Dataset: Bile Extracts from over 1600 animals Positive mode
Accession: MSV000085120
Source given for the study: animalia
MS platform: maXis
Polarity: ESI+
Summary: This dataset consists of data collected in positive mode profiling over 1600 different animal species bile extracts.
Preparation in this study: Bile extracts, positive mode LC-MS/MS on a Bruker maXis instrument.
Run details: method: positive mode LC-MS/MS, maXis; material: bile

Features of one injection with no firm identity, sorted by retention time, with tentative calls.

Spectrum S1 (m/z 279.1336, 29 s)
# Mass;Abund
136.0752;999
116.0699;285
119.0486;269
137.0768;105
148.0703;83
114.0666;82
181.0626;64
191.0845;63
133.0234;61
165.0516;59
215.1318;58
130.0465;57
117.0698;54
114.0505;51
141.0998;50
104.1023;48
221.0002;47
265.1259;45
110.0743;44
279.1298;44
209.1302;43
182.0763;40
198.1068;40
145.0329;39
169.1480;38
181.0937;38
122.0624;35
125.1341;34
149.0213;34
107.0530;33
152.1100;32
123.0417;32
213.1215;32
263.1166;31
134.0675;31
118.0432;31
Likely formula C14H18N2O4 ([M+H]+, ion C14H19N2O4+). Class: Carboxylic acids and derivatives. (p = 0.80).
Fragment ions: 279.1298 = C14H19N2O4+ precursor; 181.0626 = C13H9O+; 136.0752 = C8H10NO+; 133.0234 = C3H5N2O4+; 119.0486 = C8H7O+; 117.0698 = C9H9+; 116.0699 = C5H10NO2+

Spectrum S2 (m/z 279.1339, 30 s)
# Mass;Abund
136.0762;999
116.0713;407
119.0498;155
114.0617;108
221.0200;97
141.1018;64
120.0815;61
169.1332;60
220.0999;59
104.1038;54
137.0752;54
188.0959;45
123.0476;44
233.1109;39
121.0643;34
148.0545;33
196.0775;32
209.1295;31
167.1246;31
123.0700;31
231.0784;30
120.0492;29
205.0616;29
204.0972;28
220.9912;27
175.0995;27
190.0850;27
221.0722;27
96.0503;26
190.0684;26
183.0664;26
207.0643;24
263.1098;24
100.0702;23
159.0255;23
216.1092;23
Likely formula C14H18N2O4 ([M+H]+, ion C14H19N2O4+). Class: Carboxylic acids and derivatives. (p = 0.84).
Fragment ions: 141.1018 = C7H13N2O+; 136.0762 = C8H10NO+; 120.0815 = C8H10N+; 119.0498 = C8H7O+; 116.0713 = C5H10NO2+
Ranked candidates for C14H18N2O4 [M+H]+: 10% tyrosyl-proline, NC(Cc1ccc(O)cc1)C(=O)N1CCCC1C(=O)O; 90% none of these

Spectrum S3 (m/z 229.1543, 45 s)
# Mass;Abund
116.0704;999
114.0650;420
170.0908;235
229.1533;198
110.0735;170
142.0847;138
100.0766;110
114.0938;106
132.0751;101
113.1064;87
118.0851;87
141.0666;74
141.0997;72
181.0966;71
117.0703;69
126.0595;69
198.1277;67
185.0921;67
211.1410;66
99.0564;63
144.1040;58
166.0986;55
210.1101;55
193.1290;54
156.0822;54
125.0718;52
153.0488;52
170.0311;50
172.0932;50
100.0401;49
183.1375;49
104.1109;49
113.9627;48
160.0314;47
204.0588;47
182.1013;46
Tentative composition C11H21N2O3+. (p = 0.54).
Fragment ions: 229.1533 = C11H21N2O3+ precursor; 185.0921 = C8H13N2O3+; 181.0966 = C9H13N2O2+; 142.0847 = C7H12NO2+; 141.0666 = C6H9N2O2+; 125.0718 = C6H9N2O+; 118.0851 = C5H12NO2+; 117.0703 = C9H9+; 116.0704 = C5H10NO2+; 113.1064 = C6H13N2+; 100.0766 = C5H10NO+; 100.0401 = C4H6NO2+; 99.0564 = C4H7N2O+

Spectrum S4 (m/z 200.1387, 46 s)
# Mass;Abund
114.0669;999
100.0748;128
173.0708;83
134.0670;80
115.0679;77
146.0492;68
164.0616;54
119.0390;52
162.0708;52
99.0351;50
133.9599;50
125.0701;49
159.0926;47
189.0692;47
Tentative composition C9H18N3O2+. Another ion of the same compound would help confirm this. (p = 0.69).
Fragment ions: 125.0701 = C6H9N2O+; 100.0748 = C5H10NO+

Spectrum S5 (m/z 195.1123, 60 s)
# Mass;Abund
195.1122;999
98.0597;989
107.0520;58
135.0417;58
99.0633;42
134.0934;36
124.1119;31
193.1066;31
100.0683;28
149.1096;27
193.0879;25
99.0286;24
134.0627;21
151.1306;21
Possibly a dimer of the ion at 98.0597. Ranked ion formulas (unconfirmed): C10H15N2O2+ (score 0.27, explains 35%).

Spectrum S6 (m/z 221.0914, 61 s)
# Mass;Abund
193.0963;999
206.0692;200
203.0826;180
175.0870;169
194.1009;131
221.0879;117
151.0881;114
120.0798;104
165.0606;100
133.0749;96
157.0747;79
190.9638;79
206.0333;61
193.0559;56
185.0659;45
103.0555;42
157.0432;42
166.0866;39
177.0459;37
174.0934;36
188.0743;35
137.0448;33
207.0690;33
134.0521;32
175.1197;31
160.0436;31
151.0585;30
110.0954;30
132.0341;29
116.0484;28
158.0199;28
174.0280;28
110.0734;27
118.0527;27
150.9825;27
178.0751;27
Likely formula C11H12N2O3 ([M+H]+, ion C11H13N2O3+). (p = 0.82).
Fragment ions: 203.0826 = C11H11N2O2+; 193.0963 = C10H13N2O2+; 175.0870 = C10H11N2O+; 157.0747 = C10H9N2+; 133.0749 = C8H9N2+; 120.0798 = C8H10N+

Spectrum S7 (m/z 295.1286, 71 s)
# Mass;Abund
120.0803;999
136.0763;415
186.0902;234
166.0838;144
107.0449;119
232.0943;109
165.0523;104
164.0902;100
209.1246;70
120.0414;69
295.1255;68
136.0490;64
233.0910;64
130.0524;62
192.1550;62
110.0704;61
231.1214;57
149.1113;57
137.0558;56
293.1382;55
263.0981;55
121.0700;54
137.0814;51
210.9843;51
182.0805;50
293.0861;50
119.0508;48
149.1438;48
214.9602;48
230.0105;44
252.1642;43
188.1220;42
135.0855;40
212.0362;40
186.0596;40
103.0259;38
[M+H]+ of C14H18N2O5, probably Glutamylphenylalanine, NC(CCC(=O)NC(Cc1ccccc1)C(=O)O)C(=O)O. (p = 0.81).
Fragment ions: 295.1255 = C14H19N2O5+ precursor; 233.0910 = C12H13N2O3+; 232.0943 = C13H14NO3+; 186.0902 = C12H12NO+; 182.0805 = C9H12NO3+; 164.0902 = C6H14NO4+; 137.0558 = C3H9N2O4+; 136.0763 = C8H10NO+; 120.0803 = C8H10N+ phenylalanine immonium; 107.0449 = C2H7N2O3+
Ranked candidates for C14H18N2O5 [M+H]+: 81% Glutamylphenylalanine, NC(CCC(=O)NC(Cc1ccccc1)C(=O)O)C(=O)O; 10% NC(=O)CCC(NC(Cc1ccccc1)C(=O)O)C(=O)O; 9% none of these

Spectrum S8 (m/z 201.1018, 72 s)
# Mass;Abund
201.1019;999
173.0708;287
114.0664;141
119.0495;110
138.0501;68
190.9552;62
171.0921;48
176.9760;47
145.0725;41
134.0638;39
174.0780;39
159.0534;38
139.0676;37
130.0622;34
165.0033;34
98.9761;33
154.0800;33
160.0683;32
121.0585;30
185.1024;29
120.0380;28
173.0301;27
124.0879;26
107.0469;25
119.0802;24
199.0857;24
Tentative composition C12H13N2O+.

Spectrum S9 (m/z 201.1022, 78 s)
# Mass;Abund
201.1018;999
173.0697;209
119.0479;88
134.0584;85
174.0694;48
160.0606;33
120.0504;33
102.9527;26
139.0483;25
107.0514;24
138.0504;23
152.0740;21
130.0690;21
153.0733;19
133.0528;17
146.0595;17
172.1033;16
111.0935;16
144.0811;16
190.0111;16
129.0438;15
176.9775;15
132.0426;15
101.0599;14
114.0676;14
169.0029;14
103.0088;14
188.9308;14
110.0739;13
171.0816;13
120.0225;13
Tentative composition C12H13N2O+. (p = 0.54).
Fragment ions: 201.1018 = C12H13N2O+ precursor; 173.0697 = C10H9N2O+; 146.0595 = C9H8NO+; 144.0811 = C10H10N+; 134.0584 = C8H8NO+; 132.0426 = C8H6NO+; 129.0438 = C8H5N2+; 119.0479 = C8H7O+
Ranked candidates for C12H12N2O [M+H]+: 21% 4-(5,6-dihydro-4H-pyrrolo[2,1-e]pyrazol-3-yl)phenol, Oc1ccc(-c2cnn3c2CCC3)cc1; 79% none of these

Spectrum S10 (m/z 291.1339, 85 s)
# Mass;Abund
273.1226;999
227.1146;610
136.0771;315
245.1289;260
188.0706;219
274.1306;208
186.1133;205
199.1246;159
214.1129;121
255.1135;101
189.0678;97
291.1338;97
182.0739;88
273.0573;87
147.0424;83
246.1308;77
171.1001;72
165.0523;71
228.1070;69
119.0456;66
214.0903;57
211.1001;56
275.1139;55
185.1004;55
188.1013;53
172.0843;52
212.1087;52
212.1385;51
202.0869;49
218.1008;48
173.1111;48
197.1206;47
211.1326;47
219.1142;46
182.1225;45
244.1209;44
Likely formula C15H18N2O4 ([M+H]+, ion C15H19N2O4+). (p = 0.80).
Fragment ions: 291.1338 = C15H19N2O4+ precursor; 273.1226 = C15H17N2O3+; 255.1135 = C15H15N2O2+; 245.1289 = C14H17N2O2+; 202.0869 = C12H12NO2+; 188.0706 = C11H10NO2+; 186.1133 = C9H16NO3+; 171.1001 = C9H15O3+; 147.0424 = C9H7O2+; 119.0456 = C3H7N2O3+

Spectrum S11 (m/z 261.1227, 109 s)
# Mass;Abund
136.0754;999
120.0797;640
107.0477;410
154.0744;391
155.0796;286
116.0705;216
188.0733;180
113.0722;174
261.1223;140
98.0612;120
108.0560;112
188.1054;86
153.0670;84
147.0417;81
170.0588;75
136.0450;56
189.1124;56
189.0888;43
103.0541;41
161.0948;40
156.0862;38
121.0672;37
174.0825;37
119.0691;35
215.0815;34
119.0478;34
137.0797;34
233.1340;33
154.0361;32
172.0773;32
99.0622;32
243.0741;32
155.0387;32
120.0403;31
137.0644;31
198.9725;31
Tentatively cyclo(tyrosyl-prolyl), O=C1NC(Cc2ccc(O)cc2)C(=O)N2CCCC12 or a related isomer (C14H16N2O3, [M+H]+). (p = 0.52).
Fragment ions: 261.1223 = C14H17N2O3+ precursor; 189.0888 = C12H13O2+; 188.1054 = C12H14NO+; 170.0588 = C11H8NO+; 155.0796 = C7H11N2O2+; 136.0754 = C8H10NO+; 120.0797 = C8H10N+; 116.0705 = C5H10NO2+; 107.0477 = C7H7O+; 103.0541 = C8H7+; 98.0612 = C5H8NO+
Ranked candidates for C14H16N2O3 [M+H]+: 19% cyclo(tyrosyl-prolyl), O=C1NC(Cc2ccc(O)cc2)C(=O)N2CCCC12; 81% none of these

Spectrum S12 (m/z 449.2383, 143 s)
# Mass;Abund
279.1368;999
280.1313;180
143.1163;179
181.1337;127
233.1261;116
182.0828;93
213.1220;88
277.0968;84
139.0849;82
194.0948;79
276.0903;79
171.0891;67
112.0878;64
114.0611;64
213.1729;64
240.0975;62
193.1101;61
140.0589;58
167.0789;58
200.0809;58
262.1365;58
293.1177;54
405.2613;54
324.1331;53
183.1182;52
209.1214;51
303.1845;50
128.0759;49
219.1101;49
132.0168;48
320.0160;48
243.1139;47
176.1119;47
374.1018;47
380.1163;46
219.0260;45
Likely formula C22H32N4O6 ([M+H]+, ion C22H33N4O6+). Class: Polypeptides. This scan alone may not settle the call. (p = 0.93).
Fragment ions: 303.1845 = C21H23N2+; 293.1177 = C19H17O3+; 279.1368 = C19H19O2+; 262.1365 = C10H20N3O5+; 240.0975 = C10H14N3O4+; 233.1261 = C13H17N2O2+; 213.1220 = C10H17N2O3+; 200.0809 = C11H10N3O+; 194.0948 = C14H12N+; 181.1337 = C10H17N2O+; 143.1163 = C7H15N2O+; 139.0849 = C7H11N2O+
Ranked candidates for C22H32N4O6 [M+H]+: 15% CCC(C)C(NC(=O)CN)C(=O)N1CCCC1C(=O)NC(Cc1ccc(O)cc1)C(=O)O (in silico); 3% CC(N)C(=O)NC(C(=O)N1CCCC1C(=O)NC(Cc1ccc(O)cc1)C(=O)O)C(C)C (in silico); 82% none of these

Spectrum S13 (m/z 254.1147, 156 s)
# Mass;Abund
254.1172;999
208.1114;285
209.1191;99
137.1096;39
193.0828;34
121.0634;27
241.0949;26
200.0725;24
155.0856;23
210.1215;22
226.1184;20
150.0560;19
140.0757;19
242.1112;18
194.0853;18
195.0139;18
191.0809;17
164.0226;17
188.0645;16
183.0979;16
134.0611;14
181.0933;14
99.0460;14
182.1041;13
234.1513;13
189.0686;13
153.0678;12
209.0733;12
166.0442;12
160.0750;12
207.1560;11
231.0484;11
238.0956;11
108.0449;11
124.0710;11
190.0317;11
Likely formula C16H15NO2 ([M+H]+, ion C16H16NO2+). This scan alone may not settle the call. (p = 0.74).
Fragment ions: 254.1172 = C16H16NO2+ precursor; 208.1114 = C15H14N+; 189.0686 = C15H9+; 160.0750 = C10H10NO+; 155.0856 = C12H11+; 153.0678 = C12H9+; 150.0560 = C8H8NO2+; 134.0611 = C8H8NO+; 121.0634 = C8H9O+

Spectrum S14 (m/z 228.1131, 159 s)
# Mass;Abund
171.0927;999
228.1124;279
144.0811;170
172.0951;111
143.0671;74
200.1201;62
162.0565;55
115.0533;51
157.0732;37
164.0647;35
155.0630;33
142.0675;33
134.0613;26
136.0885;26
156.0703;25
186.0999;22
Tentative composition C13H14N3O+. (p = 0.70).
Fragment ions: 228.1124 = C13H14N3O+ precursor; 171.0927 = C11H11N2+; 144.0811 = C10H10N+; 115.0533 = C9H7+

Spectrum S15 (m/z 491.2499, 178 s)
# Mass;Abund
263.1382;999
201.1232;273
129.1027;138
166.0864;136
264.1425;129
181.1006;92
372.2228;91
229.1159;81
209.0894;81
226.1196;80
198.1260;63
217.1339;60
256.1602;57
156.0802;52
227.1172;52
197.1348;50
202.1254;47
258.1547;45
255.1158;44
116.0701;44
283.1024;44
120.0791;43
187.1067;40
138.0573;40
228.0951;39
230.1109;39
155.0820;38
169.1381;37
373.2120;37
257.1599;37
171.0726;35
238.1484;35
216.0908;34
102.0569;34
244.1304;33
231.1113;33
Likely formula C24H34N4O7 ([M+H]+, ion C24H35N4O7+). This scan alone may not settle the call. (p = 0.78).
Fragment ions: 283.1024 = C11H15N4O5+; 263.1382 = C14H19N2O3+; 229.1159 = C10H17N2O4+; 227.1172 = C14H15N2O+; 217.1339 = C13H17N2O+; 201.1232 = C9H17N2O3+; 198.1260 = C14H16N+; 187.1067 = C8H15N2O3+; 181.1006 = C14H13+; 166.0864 = C9H12NO2+; 156.0802 = C11H10N+; 129.1027 = C6H13N2O+; 120.0791 = C8H10N+; 116.0701 = C5H10NO2+
Ranked candidates for C24H34N4O7 [M+H]+: 8% CC(C)C(NC(=O)C(N)CCC(=O)O)C(=O)N1CCCC1C(=O)NC(Cc1ccccc1)C(=O)O (in silico); 7% CCC(C)C(NC(=O)C(N)CC(=O)O)C(=O)N1CCCC1C(=O)NC(Cc1ccccc1)C(=O)O; 85% none of these
